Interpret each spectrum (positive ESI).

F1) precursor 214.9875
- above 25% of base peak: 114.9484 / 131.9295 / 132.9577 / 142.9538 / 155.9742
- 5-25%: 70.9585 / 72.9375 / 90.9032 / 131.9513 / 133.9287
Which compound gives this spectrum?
Reads as inorganic or metal-containing ion. Confidence 0.80. Eluted at 13.9 min.

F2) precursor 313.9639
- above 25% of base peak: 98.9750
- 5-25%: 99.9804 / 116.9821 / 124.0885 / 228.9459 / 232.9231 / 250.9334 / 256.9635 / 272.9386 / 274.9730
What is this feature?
Reads as inorganic or metal-containing ion. Confidence 0.80. Eluted at 13.8 min.

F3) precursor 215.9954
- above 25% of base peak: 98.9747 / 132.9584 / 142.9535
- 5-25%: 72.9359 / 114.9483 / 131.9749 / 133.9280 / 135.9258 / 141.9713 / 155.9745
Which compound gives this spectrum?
Reads as inorganic or metal-containing ion. Confidence 0.80. Eluted at 13.8 min.

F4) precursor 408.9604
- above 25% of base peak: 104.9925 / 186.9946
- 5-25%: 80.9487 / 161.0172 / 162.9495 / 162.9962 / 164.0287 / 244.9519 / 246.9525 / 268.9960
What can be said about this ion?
Likely salt cluster ion: C8H12O8ClNa6+. Confidence 0.94. Eluted at 12.8 min.

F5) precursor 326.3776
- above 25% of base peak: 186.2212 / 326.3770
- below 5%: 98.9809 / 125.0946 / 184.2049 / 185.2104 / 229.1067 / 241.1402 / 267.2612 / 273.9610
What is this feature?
[M]+ of C22H48N; probably Didecyl-dimethylammonium, CCCCCCCCCC[N+](C)(C)CCCCCCCCCC or a near isomer. Confidence 0.83. Eluted at 12.4 min.
Structure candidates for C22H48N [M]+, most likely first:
Didecyl-dimethylammonium, CCCCCCCCCC[N+](C)(C)CCCCCCCCCC 33%
not listed 67%
Annotated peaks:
184.2049 C12H26N+
186.2212 C12H28N+
326.3770 C22H48N+ (precursor)

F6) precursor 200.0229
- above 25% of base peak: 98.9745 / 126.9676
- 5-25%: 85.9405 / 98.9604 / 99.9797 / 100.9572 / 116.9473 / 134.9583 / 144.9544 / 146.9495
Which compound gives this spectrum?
Reads as inorganic or metal-containing ion. Confidence 0.80. Eluted at 13.3 min.

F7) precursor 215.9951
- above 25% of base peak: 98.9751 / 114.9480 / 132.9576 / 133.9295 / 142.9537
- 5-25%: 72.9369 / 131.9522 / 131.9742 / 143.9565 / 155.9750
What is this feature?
Reads as inorganic or metal-containing ion. Confidence 0.80. Eluted at 13.8 min.

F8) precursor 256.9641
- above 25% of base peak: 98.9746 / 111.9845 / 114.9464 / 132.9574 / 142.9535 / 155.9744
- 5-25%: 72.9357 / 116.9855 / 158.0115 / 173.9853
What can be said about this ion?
Reads as inorganic or metal-containing ion. Confidence 0.80. Eluted at 13.7 min.

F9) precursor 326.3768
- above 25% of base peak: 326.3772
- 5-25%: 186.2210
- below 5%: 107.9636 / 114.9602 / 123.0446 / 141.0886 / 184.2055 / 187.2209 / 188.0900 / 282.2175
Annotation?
C22H48N+; most likely C22H48N as [M]+. No structure assigned. Confidence 0.70. Eluted at 12.3 min.
Structure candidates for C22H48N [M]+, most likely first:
Didecyl-dimethylammonium, CCCCCCCCCC[N+](C)(C)CCCCCCCCCC 30%
not listed 70%
Annotated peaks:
184.2055 C12H26N+
186.2210 C12H28N+
326.3772 C22H48N+ (precursor)

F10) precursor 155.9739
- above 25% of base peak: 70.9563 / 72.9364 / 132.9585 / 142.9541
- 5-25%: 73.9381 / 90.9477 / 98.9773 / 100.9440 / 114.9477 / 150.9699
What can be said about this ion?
Reads as inorganic or metal-containing ion. Confidence 0.80. Eluted at 14.0 min.

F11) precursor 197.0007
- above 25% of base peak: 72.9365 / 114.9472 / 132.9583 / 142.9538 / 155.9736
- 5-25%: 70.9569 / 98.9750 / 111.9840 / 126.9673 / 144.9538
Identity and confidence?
Reads as inorganic or metal-containing ion. Confidence 0.80. Eluted at 13.7 min.

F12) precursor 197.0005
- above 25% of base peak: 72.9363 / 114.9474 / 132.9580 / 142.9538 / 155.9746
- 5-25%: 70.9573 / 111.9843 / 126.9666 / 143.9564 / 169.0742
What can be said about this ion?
Reads as inorganic or metal-containing ion. Confidence 0.80. Eluted at 14.0 min.

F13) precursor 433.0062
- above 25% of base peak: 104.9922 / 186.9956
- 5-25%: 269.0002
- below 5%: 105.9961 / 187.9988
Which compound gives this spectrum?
Likely salt cluster ion: C10H15O10Na6+. Confidence 0.87. Eluted at 12.7 min.

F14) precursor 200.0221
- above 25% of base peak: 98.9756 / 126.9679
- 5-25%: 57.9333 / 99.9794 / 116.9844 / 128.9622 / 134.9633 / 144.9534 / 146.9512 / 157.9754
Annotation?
Reads as inorganic or metal-containing ion. Confidence 0.80. Eluted at 13.4 min.

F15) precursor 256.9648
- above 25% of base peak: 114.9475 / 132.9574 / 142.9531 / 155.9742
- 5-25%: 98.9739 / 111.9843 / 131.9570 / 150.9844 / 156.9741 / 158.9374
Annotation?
Reads as inorganic or metal-containing ion. Confidence 0.80. Eluted at 13.9 min.

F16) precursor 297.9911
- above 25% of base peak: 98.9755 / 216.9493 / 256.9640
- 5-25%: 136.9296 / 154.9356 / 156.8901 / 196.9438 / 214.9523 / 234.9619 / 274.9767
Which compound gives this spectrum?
Reads as inorganic or metal-containing ion. Confidence 0.80. Eluted at 13.8 min.

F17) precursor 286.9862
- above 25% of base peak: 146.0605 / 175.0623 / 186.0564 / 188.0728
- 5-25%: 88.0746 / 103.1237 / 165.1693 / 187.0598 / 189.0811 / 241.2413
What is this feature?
Unknown. Eluted at 12.4 min.

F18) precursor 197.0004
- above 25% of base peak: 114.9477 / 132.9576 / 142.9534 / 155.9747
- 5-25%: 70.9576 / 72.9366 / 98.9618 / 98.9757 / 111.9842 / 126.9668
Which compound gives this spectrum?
Reads as inorganic or metal-containing ion. Confidence 0.80. Eluted at 13.8 min.

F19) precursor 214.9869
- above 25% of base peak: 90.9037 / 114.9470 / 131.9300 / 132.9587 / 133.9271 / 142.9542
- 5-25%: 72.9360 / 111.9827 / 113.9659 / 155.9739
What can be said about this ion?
Reads as inorganic or metal-containing ion. Confidence 0.80. Eluted at 13.9 min.

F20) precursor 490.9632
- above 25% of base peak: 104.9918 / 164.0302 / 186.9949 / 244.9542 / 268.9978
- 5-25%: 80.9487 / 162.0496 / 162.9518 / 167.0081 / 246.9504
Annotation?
Likely salt cluster ion: C10H15O10ClNa7+. Confidence 0.60. Eluted at 12.8 min.

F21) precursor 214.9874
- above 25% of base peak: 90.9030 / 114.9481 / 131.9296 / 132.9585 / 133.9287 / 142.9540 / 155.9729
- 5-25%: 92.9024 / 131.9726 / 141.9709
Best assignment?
Reads as inorganic or metal-containing ion. Confidence 0.80. Eluted at 13.8 min.

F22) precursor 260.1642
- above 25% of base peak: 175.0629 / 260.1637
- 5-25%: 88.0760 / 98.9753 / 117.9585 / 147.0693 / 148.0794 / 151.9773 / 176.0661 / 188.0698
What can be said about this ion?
Tentatively 2-heptyl-3-hydroxy-4(1H)-Quinolone, CCCCCCCc1nc2ccccc2c(O)c1O or a related isomer (C16H21NO2, [M+H]+). Eluted at 13.2 min.

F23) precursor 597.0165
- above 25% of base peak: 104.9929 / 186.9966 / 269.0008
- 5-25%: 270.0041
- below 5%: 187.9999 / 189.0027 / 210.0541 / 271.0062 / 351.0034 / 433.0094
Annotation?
Likely salt cluster ion: C14H21O14Na8+. Confidence 0.94. Eluted at 12.7 min.

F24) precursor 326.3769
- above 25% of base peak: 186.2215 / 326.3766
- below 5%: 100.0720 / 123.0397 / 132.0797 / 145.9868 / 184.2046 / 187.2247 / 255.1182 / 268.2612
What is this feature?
[M]+ of C22H48N; probably Didecyl-dimethylammonium, CCCCCCCCCC[N+](C)(C)CCCCCCCCCC or a near isomer. Confidence 0.83. Eluted at 12.5 min.
Structure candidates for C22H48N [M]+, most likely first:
Didecyl-dimethylammonium, CCCCCCCCCC[N+](C)(C)CCCCCCCCCC 39%
not listed 61%
Annotated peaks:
186.2215 C12H28N+
326.3766 C22H48N+ (precursor)

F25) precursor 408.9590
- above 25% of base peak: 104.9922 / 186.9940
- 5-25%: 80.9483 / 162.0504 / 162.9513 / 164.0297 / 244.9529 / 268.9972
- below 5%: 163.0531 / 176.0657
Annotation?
Likely salt cluster ion: C8H12O8ClNa6+. Confidence 0.94. Eluted at 12.8 min.

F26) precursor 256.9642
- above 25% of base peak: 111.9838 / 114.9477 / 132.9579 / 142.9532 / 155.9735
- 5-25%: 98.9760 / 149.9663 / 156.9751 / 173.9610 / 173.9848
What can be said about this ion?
Reads as inorganic or metal-containing ion. Confidence 0.80. Eluted at 14.0 min.

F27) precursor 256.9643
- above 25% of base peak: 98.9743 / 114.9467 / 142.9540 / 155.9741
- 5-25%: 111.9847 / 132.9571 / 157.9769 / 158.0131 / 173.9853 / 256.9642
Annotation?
Reads as inorganic or metal-containing ion. Confidence 0.80. Eluted at 13.6 min.

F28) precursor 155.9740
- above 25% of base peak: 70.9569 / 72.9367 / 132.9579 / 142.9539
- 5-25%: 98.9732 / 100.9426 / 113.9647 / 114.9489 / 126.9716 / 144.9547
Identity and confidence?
Reads as inorganic or metal-containing ion. Confidence 0.80. Eluted at 14.0 min.

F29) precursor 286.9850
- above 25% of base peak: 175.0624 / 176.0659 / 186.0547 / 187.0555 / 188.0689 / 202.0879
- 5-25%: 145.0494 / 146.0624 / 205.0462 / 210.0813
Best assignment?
No annotation. Eluted at 12.3 min.

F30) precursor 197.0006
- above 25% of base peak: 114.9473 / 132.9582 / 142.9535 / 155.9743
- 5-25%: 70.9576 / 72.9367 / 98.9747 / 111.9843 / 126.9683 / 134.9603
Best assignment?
Reads as inorganic or metal-containing ion. Confidence 0.80. Eluted at 13.7 min.

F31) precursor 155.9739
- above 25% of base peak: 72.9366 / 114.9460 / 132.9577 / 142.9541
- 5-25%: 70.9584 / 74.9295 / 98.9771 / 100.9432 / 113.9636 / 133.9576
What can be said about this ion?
Reads as inorganic or metal-containing ion. Confidence 0.80. Eluted at 13.7 min.

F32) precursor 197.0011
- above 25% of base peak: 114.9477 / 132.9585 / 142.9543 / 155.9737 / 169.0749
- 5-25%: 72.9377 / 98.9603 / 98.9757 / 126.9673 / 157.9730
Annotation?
Reads as inorganic or metal-containing ion. Confidence 0.80. Eluted at 13.5 min.

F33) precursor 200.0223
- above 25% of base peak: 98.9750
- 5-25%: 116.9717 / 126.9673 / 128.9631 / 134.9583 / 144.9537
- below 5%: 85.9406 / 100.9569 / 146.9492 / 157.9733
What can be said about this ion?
Reads as inorganic or metal-containing ion. Confidence 0.80. Eluted at 14.0 min.

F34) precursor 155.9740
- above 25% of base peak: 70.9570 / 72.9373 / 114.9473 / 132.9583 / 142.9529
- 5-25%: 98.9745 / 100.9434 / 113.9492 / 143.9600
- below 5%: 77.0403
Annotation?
Reads as inorganic or metal-containing ion. Confidence 0.80. Eluted at 14.0 min.

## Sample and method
Species: Pseudomonas aeruginosa
Mass spectrometer: impact
Time: 72 h
Setting: static 24-well plate, 37 C
Medium: LB
Strain: PAO1
Project: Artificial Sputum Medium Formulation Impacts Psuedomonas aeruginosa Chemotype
